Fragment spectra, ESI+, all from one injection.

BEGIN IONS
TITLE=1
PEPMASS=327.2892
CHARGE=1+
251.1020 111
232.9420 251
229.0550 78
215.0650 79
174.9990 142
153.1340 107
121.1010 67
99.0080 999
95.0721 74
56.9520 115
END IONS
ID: Tentative composition C20H39O3+. Observed at 0.4 min.

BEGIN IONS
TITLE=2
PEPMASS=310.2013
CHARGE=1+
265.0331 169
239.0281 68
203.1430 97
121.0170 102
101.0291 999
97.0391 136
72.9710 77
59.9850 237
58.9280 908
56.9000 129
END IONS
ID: Tentative composition C17H28NO4+. Some main peaks are unassigned, so the spectrum may be mixed. Observed at 0.4 min.

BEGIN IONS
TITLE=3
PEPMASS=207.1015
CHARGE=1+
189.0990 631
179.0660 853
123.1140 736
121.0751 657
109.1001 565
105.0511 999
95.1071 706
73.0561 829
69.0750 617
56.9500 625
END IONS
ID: Tentative composition C12H15O3+. Some main peaks are unassigned, so the spectrum may be mixed. Observed at 0.4 min.

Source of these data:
Sample origin: Homo sapiens
Acquired on: Orbitrap Eclipse
Study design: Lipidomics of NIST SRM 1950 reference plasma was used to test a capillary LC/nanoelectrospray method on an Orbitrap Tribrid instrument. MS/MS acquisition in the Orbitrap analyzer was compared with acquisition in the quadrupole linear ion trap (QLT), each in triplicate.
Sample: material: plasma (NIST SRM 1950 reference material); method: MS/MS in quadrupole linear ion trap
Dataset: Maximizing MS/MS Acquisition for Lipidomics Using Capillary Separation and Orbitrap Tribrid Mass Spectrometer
Keywords: lipidomics, nanoLC, tribrid instrument
